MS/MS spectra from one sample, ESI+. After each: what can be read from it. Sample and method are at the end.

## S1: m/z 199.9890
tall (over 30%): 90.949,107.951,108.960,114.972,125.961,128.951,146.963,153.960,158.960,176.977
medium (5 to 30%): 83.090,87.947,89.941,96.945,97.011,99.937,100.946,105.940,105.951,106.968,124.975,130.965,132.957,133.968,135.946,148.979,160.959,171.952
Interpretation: Likely inorganic or metal-containing ion. RT 630 s.

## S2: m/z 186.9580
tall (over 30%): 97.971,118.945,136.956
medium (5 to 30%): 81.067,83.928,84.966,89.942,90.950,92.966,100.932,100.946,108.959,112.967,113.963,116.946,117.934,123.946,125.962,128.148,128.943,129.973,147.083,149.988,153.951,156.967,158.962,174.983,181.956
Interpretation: Likely inorganic or metal-containing ion. A better scan would help confirm this. RT 632 s.

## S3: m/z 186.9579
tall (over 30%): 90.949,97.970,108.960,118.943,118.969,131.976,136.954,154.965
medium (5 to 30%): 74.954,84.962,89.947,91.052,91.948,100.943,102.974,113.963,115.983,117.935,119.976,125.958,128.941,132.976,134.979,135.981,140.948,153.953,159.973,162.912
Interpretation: Likely inorganic or metal-containing ion. A better scan would help confirm this. RT 631 s.

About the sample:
Sample origin: Mus musculus
Acquired on: maXis
Run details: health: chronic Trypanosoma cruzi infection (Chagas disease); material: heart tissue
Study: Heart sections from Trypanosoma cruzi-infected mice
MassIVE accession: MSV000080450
